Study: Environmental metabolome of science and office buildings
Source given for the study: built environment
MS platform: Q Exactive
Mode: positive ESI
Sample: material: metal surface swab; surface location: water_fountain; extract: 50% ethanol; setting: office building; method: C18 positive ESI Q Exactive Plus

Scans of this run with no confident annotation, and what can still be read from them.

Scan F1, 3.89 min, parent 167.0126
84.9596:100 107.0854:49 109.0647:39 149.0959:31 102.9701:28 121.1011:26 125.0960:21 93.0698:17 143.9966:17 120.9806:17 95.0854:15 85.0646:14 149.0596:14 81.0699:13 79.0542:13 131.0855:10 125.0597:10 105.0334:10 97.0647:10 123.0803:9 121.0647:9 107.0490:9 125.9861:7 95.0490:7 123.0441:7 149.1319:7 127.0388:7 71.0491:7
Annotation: Reads as inorganic or metal-containing ion. This scan alone may not settle the call.

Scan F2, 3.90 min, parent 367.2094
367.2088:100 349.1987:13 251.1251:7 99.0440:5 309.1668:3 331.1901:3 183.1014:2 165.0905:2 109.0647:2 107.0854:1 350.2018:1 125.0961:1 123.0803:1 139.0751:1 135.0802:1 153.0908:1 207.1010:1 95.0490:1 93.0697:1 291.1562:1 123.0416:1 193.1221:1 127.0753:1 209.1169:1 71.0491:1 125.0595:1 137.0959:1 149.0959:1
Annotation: Ion formula probably C18H32NaO6+.
Peak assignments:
- 71.0491 C4H7O+
- 93.0697 C7H9+
- 95.0490 C6H7O+
- 99.0440 C5H7O2+
- 107.0854 C8H11+
- 109.0647 C7H9O+
- 123.0416 C5H8NaO2+
- 123.0803 C8H11O+
- 125.0595 C7H9O2+
- 125.0961 C8H13O+
- 127.0753 C7H11O2+
- 135.0802 C9H11O+
- 137.0959 C9H13O+
- 139.0751 C8H11O2+
- 149.0959 C10H13O+
- 153.0908 C9H13O2+
- 165.0905 C10H13O2+
- 183.1014 C10H15O3+
- 193.1221 C12H17O2+
- 209.1169 C12H17O3+
- 251.1251 C12H20NaO4+
- 291.1562 C15H24NaO4+ (loss of C3H8O2)
- 309.1668 C15H26NaO5+ (loss of C3H6O)
- 349.1987 C18H30NaO5+ (loss of H2O)
- 367.2088 C18H32NaO6+ (precursor)

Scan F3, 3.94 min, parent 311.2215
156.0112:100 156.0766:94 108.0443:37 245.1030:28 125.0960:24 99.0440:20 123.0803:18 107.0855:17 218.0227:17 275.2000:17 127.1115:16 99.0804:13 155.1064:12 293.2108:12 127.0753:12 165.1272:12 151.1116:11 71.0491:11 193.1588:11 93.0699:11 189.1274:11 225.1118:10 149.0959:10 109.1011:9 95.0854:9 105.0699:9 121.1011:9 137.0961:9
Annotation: Composition C18H31O4+; not identified further. This scan alone may not settle the call.

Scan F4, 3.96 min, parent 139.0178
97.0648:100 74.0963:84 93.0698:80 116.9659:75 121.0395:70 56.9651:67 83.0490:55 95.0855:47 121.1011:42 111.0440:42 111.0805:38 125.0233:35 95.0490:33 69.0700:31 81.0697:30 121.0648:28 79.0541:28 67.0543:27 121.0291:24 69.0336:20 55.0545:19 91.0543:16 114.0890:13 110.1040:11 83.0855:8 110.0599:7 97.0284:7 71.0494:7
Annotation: Small ions: 71.0494 C4H7O+, 55.0545 C4H7+. No formula scored well. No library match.

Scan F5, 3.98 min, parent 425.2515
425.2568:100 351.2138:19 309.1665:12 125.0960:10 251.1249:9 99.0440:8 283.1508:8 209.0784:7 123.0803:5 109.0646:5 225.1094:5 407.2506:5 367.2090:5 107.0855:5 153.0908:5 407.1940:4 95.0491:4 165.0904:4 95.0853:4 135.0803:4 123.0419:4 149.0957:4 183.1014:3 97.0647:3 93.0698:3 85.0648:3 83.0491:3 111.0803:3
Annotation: Small ions: 149.0957 C10H13O+, 135.0803 C9H11O+, 125.0960 C8H13O+, 123.0803 C8H11O+, 111.0803 C7H11O+, 109.0646 C7H9O+, 107.0855 C8H11+, 99.0440 C5H7O2+, 97.0647 C6H9O+, 95.0853 C7H11+, 95.0491 C6H7O+, 93.0698 C7H9+, 85.0648 C5H9O+, 83.0491 C5H7O+. Ranked ion formulas (unconfirmed): C21H38NaO7+, score 0.08. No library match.

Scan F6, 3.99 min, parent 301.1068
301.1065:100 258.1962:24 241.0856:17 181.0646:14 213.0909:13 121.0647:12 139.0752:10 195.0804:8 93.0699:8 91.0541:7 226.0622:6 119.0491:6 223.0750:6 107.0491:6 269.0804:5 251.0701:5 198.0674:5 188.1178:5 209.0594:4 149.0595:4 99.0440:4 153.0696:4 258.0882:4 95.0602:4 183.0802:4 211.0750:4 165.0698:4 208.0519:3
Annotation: Composition C17H17O5+; not identified further.
Peak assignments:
- 91.0541 C7H7+
- 93.0699 C7H9+
- 99.0440 C5H7O2+
- 107.0491 C7H7O+
- 119.0491 C8H7O+
- 121.0647 C8H9O+
- 139.0752 C8H11O2+
- 149.0595 C9H9O2+
- 153.0696 C12H9+
- 165.0698 C13H9+
- 181.0646 C13H9O+
- 183.0802 C13H11O+
- 195.0804 C14H11O+
- 198.0674 C13H10O2+•
- 208.0519 C14H8O2+•
- 209.0594 C14H9O2+ (loss of C3H8O3)
- 211.0750 C14H11O2+ (loss of C3H6O3)
- 213.0909 C14H13O2+ (loss of C3H4O3)
- 223.0750 C15H11O2+ (loss of C2H6O3)
- 226.0622 C14H10O3+•
- 241.0856 C15H13O3+ (loss of C2H4O2)
- 251.0701 C16H11O3+ (loss of CH6O2)
- 258.0882 C15H14O4+•
- 269.0804 C16H13O4+ (loss of CH4O)
- 301.1065 C17H17O5+ (precursor)

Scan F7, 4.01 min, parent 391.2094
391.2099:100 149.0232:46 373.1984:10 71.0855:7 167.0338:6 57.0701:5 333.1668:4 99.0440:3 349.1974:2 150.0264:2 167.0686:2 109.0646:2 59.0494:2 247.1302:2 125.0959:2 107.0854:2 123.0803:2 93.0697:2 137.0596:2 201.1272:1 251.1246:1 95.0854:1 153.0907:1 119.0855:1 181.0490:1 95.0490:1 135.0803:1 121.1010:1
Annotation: C20H32NaO6+; most likely C20H32O6 as [M+Na]+. No structure assigned.
Peak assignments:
- 57.0701 C4H9+
- 59.0494 C3H7O+
- 71.0855 C5H11+
- 99.0440 C5H7O2+
- 107.0854 C8H11+
- 109.0646 C7H9O+
- 125.0959 C8H13O+
- 149.0232 C8H5O3+
- 167.0338 C8H7O4+
- 167.0686 C7H12NaO3+
- 247.1302 C13H20NaO3+
- 333.1668 C17H26NaO5+ (loss of C3H6O)
- 349.1974 C18H30NaO5+ (loss of C2H2O)
- 373.1984 C20H30NaO5+ (loss of H2O)
- 391.2099 C20H32NaO6+ (precursor)

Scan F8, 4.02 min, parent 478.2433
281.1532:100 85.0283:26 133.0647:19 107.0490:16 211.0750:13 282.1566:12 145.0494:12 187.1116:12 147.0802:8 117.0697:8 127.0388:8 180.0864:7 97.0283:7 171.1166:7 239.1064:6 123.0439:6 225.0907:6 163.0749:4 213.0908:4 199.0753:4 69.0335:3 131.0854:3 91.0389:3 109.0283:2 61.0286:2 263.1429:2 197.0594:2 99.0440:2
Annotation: [M+NH4]+ of C25H32O8; a weak lead is Aceroside I, OCC1OC(Oc2ccc3cc2Oc2ccc(cc2)CCC(O)CCCC3)C(O)C(O)C1O or something close to it.
Possible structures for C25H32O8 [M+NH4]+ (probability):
- Aceroside I, OCC1OC(Oc2ccc3cc2Oc2ccc(cc2)CCC(O)CCCC3)C(O)C(O)C1O: 20%
- Aceroside B1, OCC1OC(Oc2ccc3cc2Oc2ccc(cc2)CCCCC(O)CC3)C(O)C(O)C1O: 10%
- OCC1OC(Oc2cc3ccc2Oc2ccc(cc2)CCC(O)CCCC3)C(O)C(O)C1O: 3%
- not listed: 67%
Peak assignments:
- 85.0283 C4H5O2+
- 97.0283 C5H5O2+
- 107.0490 C7H7O+
- 117.0697 C9H9+
- 123.0439 C7H7O2+
- 127.0388 C6H7O3+
- 133.0647 C9H9O+
- 145.0494 C6H9O4+
- 147.0802 C10H11O+
- 171.1166 C13H15+
- 180.0864 C6H14NO5+
- 187.1116 C13H15O+
- 211.0750 C14H11O2+
- 225.0907 C15H13O2+
- 239.1064 C16H15O2+
- 281.1532 C19H21O2+

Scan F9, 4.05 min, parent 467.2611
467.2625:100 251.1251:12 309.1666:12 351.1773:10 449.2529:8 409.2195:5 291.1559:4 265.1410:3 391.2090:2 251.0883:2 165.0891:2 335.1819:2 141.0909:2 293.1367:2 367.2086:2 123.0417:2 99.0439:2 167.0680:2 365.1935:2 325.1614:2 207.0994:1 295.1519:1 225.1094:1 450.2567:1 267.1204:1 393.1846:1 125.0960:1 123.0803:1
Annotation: C23H40NaO8+; most likely C23H40O8 as [M+Na]+. No structure assigned. This scan alone may not settle the call.
Peak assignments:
- 99.0439 C5H7O2+
- 123.0417 C5H8NaO2+
- 123.0803 C8H11O+
- 125.0960 C8H13O+
- 141.0909 C8H13O2+
- 165.0891 C8H14NaO2+
- 167.0680 C7H12NaO3+
- 207.0994 C10H16NaO3+
- 225.1094 C10H18NaO4+
- 251.0883 C11H16NaO5+
- 251.1251 C12H20NaO4+
- 265.1410 C13H22NaO4+
- 267.1204 C12H20NaO5+
- 291.1559 C15H24NaO4+
- 293.1367 C14H22NaO5+
- 295.1519 C14H24NaO5+
- 309.1666 C15H26NaO5+
- 325.1614 C15H26NaO6+
- 335.1819 C17H28NaO5+
- 351.1773 C17H28NaO6+
- 365.1935 C18H30NaO6+
- 367.2086 C18H32NaO6+
- 391.2090 C20H32NaO6+ (loss of C3H8O2)
- 409.2195 C20H34NaO7+ (loss of C3H6O)
- 467.2625 C23H40NaO8+ (precursor)

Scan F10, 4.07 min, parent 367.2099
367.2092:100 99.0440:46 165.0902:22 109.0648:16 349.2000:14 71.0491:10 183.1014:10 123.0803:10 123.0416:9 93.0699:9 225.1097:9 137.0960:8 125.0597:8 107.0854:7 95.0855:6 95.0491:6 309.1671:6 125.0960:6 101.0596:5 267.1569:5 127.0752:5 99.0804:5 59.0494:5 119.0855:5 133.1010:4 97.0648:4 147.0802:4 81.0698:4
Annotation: C20H31O6+; most likely C20H30O6 as [M+H]+. No structure assigned. This scan alone may not settle the call.
Peak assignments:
- 59.0494 C3H7O+
- 71.0491 C4H7O+
- 81.0698 C6H9+
- 93.0699 C7H9+
- 95.0491 C6H7O+
- 95.0855 C7H11+
- 97.0648 C6H9O+
- 99.0440 C5H7O2+
- 99.0804 C6H11O+
- 101.0596 C5H9O2+
- 107.0854 C8H11+
- 109.0648 C7H9O+
- 119.0855 C9H11+
- 123.0803 C8H11O+
- 125.0597 C7H9O2+
- 125.0960 C8H13O+
- 127.0752 C7H11O2+
- 133.1010 C10H13+
- 137.0960 C9H13O+
- 147.0802 C10H11O+
- 165.0902 C10H13O2+
- 183.1014 C10H15O3+
- 349.2000 C20H29O5+ (loss of H2O)
- 367.2092 C20H31O6+ (precursor)

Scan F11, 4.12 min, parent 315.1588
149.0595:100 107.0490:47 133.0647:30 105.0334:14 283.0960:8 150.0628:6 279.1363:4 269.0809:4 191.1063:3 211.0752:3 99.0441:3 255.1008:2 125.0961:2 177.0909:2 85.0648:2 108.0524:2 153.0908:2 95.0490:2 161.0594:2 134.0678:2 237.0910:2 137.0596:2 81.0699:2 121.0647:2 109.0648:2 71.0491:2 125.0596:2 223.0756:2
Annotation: Likely Platyphyllonol, O=C(CCc1ccc(O)cc1)CC(O)CCc1ccc(O)cc1 or a close isomer (C19H22O4, [M+H]+). Class: Diarylheptanoids.
Possible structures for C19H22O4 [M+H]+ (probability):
- Platyphyllonol, O=C(CCc1ccc(O)cc1)CC(O)CCc1ccc(O)cc1: 18%
- not listed: 82%
Peak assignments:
- 105.0334 C7H5O+
- 107.0490 C7H7O+
- 133.0647 C9H9O+
- 149.0595 C9H9O2+

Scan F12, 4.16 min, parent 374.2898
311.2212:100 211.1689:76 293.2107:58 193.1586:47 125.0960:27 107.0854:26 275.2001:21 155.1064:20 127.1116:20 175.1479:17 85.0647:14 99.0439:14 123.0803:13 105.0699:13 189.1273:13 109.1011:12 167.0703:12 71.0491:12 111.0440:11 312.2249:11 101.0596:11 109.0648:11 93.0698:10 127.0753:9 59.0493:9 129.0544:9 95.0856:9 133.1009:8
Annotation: Composition C20H40NO5+; not identified further. This scan alone may not settle the call.
Peak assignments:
- 59.0493 C3H7O+
- 71.0491 C4H7O+
- 85.0647 C5H9O+
- 93.0698 C7H9+
- 95.0856 C7H11+
- 99.0439 C5H7O2+
- 101.0596 C5H9O2+
- 105.0699 C8H9+
- 107.0854 C8H11+
- 109.0648 C7H9O+
- 109.1011 C8H13+
- 111.0440 C6H7O2+
- 123.0803 C8H11O+
- 125.0960 C8H13O+
- 127.0753 C7H11O2+
- 127.1116 C8H15O+
- 129.0544 C6H9O3+
- 133.1009 C10H13+
- 155.1064 C9H15O2+
- 167.0703 C9H11O3+
- 175.1479 C13H19+
- 189.1273 C13H17O+
- 193.1586 C13H21O+
- 211.1689 C13H23O2+
- 275.2001 C18H27O2+ (loss of C2H13NO3)
- 293.2107 C18H29O3+ (loss of C2H11NO2)
- 311.2212 C18H31O4+ (loss of C2H9NO)

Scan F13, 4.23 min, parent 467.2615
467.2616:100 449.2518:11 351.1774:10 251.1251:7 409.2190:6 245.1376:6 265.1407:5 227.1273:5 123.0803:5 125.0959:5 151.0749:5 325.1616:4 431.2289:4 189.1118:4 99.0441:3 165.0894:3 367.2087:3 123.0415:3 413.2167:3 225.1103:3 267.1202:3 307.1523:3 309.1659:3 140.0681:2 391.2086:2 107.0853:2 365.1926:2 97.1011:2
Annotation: C23H40NaO8+; most likely C23H40O8 as [M+Na]+. No structure assigned.
Peak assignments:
- 97.1011 C7H13+
- 99.0441 C5H7O2+
- 107.0853 C8H11+
- 123.0415 C5H8NaO2+
- 123.0803 C8H11O+
- 125.0959 C8H13O+
- 151.0749 C9H11O2+
- 165.0894 C8H14NaO2+
- 189.1118 C9H17O4+
- 225.1103 C10H18NaO4+
- 227.1273 C12H19O4+
- 245.1376 C12H21O5+
- 251.1251 C12H20NaO4+
- 265.1407 C13H22NaO4+
- 267.1202 C12H20NaO5+
- 307.1523 C15H24NaO5+
- 309.1659 C15H26NaO5+
- 325.1616 C15H26NaO6+
- 351.1774 C17H28NaO6+
- 365.1926 C18H30NaO6+
- 367.2087 C18H32NaO6+
- 391.2086 C20H32NaO6+ (loss of C3H8O2)
- 409.2190 C20H34NaO7+ (loss of C3H6O)
- 449.2518 C23H38NaO7+ (loss of H2O)
- 467.2616 C23H40NaO8+ (precursor)

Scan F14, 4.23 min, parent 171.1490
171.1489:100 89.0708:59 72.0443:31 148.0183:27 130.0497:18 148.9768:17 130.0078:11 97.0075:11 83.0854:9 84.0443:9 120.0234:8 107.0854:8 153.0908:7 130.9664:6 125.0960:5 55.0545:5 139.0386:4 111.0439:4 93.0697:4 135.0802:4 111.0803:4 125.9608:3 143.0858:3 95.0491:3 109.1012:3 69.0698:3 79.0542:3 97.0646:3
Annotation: C9H19N2O+; most likely C9H18N2O as [M+H]+. No structure assigned. This scan alone may not settle the call.
Possible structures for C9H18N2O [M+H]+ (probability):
- 3-Cyclohexyl-1,1-dimethylurea, CN(C)C(=O)NC1CCCCC1: 40%
- N,N,4,4,6-pentamethyl-5,6-dihydro-1,3-oxazin-2-amine, CC1CC(C)(C)N=C(N(C)C)O1: 3%
- not listed: 57%
Peak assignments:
- 55.0545 C4H7+
- 69.0698 C5H9+
- 72.0443 C3H6NO+ (loss of C6H13N)
- 79.0542 C6H7+ (loss of C3H12N2O)
- 83.0854 C6H11+ (loss of C3H8N2O)
- 84.0443 C4H6NO+ (loss of C5H13N)
- 89.0708 C3H9N2O+ (loss of C6H10)
- 93.0697 C7H9+ (loss of C2H10N2O)
- 97.0646 C6H9O+ (loss of C3H10N2)
- 107.0854 C8H11+ (loss of CH8N2O)
- 109.1012 C8H13+ (loss of CH6N2O)
- 111.0803 C7H11O+ (loss of C2H8N2)
- 125.0960 C8H13O+ (loss of CH6N2)
- 171.1489 C9H19N2O+ (precursor)

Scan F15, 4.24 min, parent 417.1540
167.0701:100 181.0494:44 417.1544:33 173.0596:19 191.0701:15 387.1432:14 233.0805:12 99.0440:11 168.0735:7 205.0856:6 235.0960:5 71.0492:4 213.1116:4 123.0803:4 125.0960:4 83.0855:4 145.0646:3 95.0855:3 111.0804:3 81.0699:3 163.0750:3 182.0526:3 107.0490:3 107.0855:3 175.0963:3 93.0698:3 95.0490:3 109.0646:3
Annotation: C22H25O8+; most likely C22H24O8 as [M+H]+. No structure assigned.
Possible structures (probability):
- COc1cc(C2OCC3C(c4cc(OC)c5c(c4)OCO5)OCC23)cc(OC)c1O as [M+H]+: 7%
- COc1cc(C2OCC3C(c4cc(OC)c(O)c(OC)c4)OCC23)cc(C=O)c1O as [M+H]+: 4%
- Ciwujiatone, COc1cc(C(=O)C2COC(c3cc(OC)c(O)c(OC)c3)C2CO)cc(OC)c1O as [M+H-H2O]+: 4%
- 1-Acetoxypinoresinol, COc1cc(C2OCC3(OC(C)=O)C(c4ccc(O)c(OC)c4)OCC23)ccc1O as [M+H]+: 4%
- not listed: 81%
Peak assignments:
- 71.0492 C4H7O+
- 99.0440 C5H7O2+
- 123.0803 C8H11O+
- 167.0701 C9H11O3+
- 173.0596 C11H9O2+
- 181.0494 C9H9O4+
- 191.0701 C11H11O3+
- 205.0856 C12H13O3+
- 213.1116 C11H17O4+
- 233.0805 C13H13O4+
- 235.0960 C13H15O4+
- 387.1432 C21H23O7+ (loss of CH2O)
- 417.1544 C22H25O8+ (precursor)

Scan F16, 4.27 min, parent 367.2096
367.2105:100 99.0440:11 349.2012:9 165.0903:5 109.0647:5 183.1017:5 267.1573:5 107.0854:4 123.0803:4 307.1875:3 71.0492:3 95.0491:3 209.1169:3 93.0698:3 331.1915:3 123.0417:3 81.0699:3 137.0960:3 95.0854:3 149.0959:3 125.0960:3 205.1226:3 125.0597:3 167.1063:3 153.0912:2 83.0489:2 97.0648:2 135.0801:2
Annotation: C20H31O6+; most likely C20H30O6 as [M+H]+. No structure assigned.
Peak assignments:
- 71.0492 C4H7O+
- 81.0699 C6H9+
- 83.0489 C5H7O+
- 93.0698 C7H9+
- 95.0491 C6H7O+
- 95.0854 C7H11+
- 97.0648 C6H9O+
- 99.0440 C5H7O2+
- 107.0854 C8H11+
- 109.0647 C7H9O+
- 123.0803 C8H11O+
- 125.0597 C7H9O2+
- 125.0960 C8H13O+
- 135.0801 C9H11O+
- 137.0960 C9H13O+
- 149.0959 C10H13O+
- 153.0912 C9H13O2+
- 165.0903 C10H13O2+
- 167.1063 C10H15O2+
- 183.1017 C10H15O3+
- 205.1226 C13H17O2+
- 209.1169 C12H17O3+
- 349.2012 C20H29O5+ (loss of H2O)
- 367.2105 C20H31O6+ (precursor)

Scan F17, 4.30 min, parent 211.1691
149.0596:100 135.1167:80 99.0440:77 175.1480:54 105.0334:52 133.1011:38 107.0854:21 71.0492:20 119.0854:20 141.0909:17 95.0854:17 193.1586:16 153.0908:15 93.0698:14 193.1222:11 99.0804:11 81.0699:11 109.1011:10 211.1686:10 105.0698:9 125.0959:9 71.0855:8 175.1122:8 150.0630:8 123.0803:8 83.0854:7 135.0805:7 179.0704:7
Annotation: C13H23O2+; most likely C13H22O2 as [M+H]+. No structure assigned.
Peak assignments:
- 71.0492 C4H7O+
- 71.0855 C5H11+
- 81.0699 C6H9+
- 83.0854 C6H11+
- 93.0698 C7H9+
- 95.0854 C7H11+
- 99.0440 C5H7O2+
- 99.0804 C6H11O+
- 105.0698 C8H9+
- 107.0854 C8H11+
- 109.1011 C8H13+
- 123.0803 C8H11O+ (loss of C5H12O)
- 125.0959 C8H13O+ (loss of C5H10O)
- 133.1011 C10H13+ (loss of C3H10O2)
- 135.1167 C10H15+ (loss of C3H8O2)
- 141.0909 C8H13O2+ (loss of C5H10)
- 153.0908 C9H13O2+ (loss of C4H10)
- 175.1480 C13H19+ (loss of 2 H2O)
- 193.1586 C13H21O+ (loss of H2O)
- 211.1686 C13H23O2+ (precursor)

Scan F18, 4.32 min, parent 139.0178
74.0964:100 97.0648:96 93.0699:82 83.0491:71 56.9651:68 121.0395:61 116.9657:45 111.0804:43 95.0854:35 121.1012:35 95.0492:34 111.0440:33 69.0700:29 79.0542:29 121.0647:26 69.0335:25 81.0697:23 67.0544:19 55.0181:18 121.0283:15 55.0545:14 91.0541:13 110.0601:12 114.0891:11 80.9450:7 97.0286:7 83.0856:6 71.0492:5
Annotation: Small ions: 55.0545 C4H7+. No formula scored well. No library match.

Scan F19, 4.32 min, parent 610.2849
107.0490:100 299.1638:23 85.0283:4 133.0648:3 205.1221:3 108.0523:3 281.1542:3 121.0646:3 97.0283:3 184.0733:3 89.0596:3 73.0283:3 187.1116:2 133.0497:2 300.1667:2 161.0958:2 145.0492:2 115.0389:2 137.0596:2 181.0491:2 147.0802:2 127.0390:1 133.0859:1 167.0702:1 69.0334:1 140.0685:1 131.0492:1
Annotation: C30H44NO12+; most likely C30H40O12 as [M+NH4]+. No structure assigned. This ion alone may not settle the call.
Peak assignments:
- 107.0490 C7H7O+
- 299.1638 C19H23O3+
